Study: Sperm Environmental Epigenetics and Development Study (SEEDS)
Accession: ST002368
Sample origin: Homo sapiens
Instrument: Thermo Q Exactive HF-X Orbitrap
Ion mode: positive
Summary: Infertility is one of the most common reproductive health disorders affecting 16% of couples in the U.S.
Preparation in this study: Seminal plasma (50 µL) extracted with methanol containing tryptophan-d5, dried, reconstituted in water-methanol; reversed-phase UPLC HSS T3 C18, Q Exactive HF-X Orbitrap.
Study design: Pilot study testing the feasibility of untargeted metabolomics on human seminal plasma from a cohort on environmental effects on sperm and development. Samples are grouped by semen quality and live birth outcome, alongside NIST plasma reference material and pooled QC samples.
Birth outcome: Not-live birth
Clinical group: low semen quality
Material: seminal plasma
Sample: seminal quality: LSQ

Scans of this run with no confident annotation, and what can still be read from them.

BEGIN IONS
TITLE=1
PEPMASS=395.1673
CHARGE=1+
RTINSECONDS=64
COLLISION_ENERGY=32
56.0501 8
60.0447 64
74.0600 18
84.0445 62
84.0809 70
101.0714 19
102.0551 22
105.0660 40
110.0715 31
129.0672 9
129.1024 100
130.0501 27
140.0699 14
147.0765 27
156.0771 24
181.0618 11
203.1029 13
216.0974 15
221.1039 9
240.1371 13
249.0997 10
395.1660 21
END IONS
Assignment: C16H23N6O6+; most likely C16H22N6O6 as [M+H]+. No structure assigned. The spectrum may be mixed.
Peak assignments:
- 56.0501 = C3H6N+
- 60.0447 = C2H6NO+
- 74.0600 = C3H8NO+
- 84.0445 = C4H6NO+
- 84.0809 = C5H10N+
- 101.0714 = C4H9N2O+
- 102.0551 = C4H8NO2+
- 105.0660 = C3H9N2O2+
- 110.0715 = C5H8N3+
- 129.1024 = C6H13N2O+
- 130.0501 = C5H8NO3+
- 140.0699 = C7H10NO2+
- 147.0765 = C5H11N2O3+
- 156.0771 = C6H10N3O2+
- 181.0618 = C8H9N2O3+
- 203.1029 = C8H15N2O4+ (C8H8N4O2 lost)
- 216.0974 = C8H14N3O4+ (C8H9N3O2 lost)
- 221.1039 = C10H13N4O2+ (C6H10N2O4 lost)
- 240.1371 = C14H16N4+•
- 395.1660 = C16H23N6O6+ precursor
Candidates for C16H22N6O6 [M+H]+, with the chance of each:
- NC(=O)CCC(NC(=O)C(Cc1cnc[nH]1)NC(=O)C1CCC(=O)N1)C(=O)O (in silico) 0.20
- none of these 0.80

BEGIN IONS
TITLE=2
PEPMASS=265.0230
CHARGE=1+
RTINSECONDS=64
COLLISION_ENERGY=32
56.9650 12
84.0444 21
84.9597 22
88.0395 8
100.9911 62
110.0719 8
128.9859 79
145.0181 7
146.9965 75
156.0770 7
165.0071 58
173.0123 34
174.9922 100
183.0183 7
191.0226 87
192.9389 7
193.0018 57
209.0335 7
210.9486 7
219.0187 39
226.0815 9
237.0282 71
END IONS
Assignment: Likely calcium adduct ion: CaC7H13O8+.

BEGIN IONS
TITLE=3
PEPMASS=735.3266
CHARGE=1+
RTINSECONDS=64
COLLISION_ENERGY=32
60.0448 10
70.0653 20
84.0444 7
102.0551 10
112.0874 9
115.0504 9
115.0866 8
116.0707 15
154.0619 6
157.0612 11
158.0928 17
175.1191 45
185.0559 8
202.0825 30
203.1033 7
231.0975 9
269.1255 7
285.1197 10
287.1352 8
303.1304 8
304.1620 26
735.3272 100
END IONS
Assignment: Low-mass fragments fit 158.0928 C6H12N3O2+, 157.0612 C6H9N2O3+, 116.0707 C5H10NO2+, 115.0866 C5H11N2O+, 115.0504 C4H7N2O2+, 112.0874 C5H10N3+, 102.0551 C4H8NO2+, 84.0444 C4H6NO+, 70.0653 C4H8N+, 60.0448 C2H6NO+. Possible markers: 84.0444 (glutamate or glutamine fragment), 70.0653 (proline immonium). Tentative formulas, best first: C27H47N10O14+, score 0.27. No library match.

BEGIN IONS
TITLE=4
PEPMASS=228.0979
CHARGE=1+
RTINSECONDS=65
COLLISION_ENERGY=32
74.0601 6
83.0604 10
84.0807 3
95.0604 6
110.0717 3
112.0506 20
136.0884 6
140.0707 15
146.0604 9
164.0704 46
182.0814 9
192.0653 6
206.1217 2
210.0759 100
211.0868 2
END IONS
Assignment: Ion formula C9H14N3O4+; adduct and structure open. This scan alone may not settle the call. The spectrum may be mixed.

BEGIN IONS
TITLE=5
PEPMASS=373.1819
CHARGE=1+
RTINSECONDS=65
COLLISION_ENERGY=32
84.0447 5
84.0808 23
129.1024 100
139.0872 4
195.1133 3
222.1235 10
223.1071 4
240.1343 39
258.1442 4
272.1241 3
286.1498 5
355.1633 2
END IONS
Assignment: Low-mass fragments fit 129.1024 C6H13N2O+, 84.0808 C5H10N+, 84.0447 C4H6NO+. Possible markers: 84.0808 (lysine or pipecolate immonium). Tentative formulas, best first: C14H25N6O6+, score 0.09. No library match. The spectrum may be mixed.

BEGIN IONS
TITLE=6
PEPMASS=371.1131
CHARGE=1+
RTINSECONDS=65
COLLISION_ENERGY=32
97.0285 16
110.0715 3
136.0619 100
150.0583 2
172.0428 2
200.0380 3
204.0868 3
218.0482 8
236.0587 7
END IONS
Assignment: Likely s-adenosyl-l-cysteine, Nc1ncnc2c1ncn2C1OC(CSCC(N)C(=O)O)C(O)C1O (C13H18N6O5S, [M+H]+). Likely class: 5'-deoxyribonucleosides.
Peak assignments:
- 97.0285 = C5H5O2+
- 136.0619 = C5H6N5+ protonated adenine
- 218.0482 = C8H12NO4S+ (C5H7N5O lost)
- 236.0587 = C8H14NO5S+ (C5H5N5 lost)
Candidates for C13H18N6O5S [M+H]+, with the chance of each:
- s-adenosyl-l-cysteine, Nc1ncnc2c1ncn2C1OC(CSCC(N)C(=O)O)C(O)C1O 0.72
- none of these 0.28

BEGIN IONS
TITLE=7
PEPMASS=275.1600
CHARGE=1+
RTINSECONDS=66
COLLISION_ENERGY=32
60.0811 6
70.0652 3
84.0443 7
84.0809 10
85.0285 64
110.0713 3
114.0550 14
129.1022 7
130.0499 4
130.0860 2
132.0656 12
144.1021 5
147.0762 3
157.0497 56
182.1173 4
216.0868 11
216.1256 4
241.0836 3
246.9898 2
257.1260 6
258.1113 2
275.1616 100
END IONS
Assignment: C12H23N2O5+; most likely C12H22N2O5 as [M+H]+. No structure assigned.
Peak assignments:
- 60.0811 = C3H10N+
- 70.0652 = C4H8N+
- 84.0443 = C4H6NO+ (C8H17NO4 lost)
- 84.0809 = C5H10N+ (C7H13NO5 lost)
- 85.0285 = C4H5O2+ (C8H18N2O3 lost)
- 114.0550 = C5H8NO2+ (C7H15NO3 lost)
- 129.1022 = C6H13N2O+ (C6H10O4 lost)
- 130.0499 = C5H8NO3+ (C7H15NO2 lost)
- 132.0656 = C5H10NO3+ (C7H13NO2 lost)
- 144.1021 = C7H14NO2+ (C5H9NO3 lost)
- 147.0762 = C5H11N2O3+ (C7H12O2 lost)
- 157.0497 = C7H9O4+ (C5H14N2O lost)
- 182.1173 = C10H16NO2+ (C2H7NO3 lost)
- 216.0868 = C9H14NO5+ (C3H9N lost)
- 275.1616 = C12H23N2O5+ precursor
Candidates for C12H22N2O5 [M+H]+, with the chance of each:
- CC(=O)NCCC(=O)OC(CC(=O)[O-])C[N+](C)(C)C (in silico) 0.20
- none of these 0.80

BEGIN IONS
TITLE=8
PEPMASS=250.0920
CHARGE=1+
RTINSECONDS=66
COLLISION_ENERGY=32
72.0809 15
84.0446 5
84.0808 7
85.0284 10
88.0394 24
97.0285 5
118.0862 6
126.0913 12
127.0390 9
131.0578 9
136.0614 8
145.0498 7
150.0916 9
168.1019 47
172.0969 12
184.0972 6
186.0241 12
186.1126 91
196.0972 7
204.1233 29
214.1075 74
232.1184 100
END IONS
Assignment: Low-mass fragments fit 172.0969 C8H14NO3+, 145.0498 C6H9O4+, 127.0390 C6H7O3+, 118.0862 C5H12NO2+, 88.0394 C3H6NO2+, 85.0284 C4H5O2+, 84.0808 C5H10N+, 72.0809 C4H10N+. Formula: undetermined. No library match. The spectrum may be mixed.
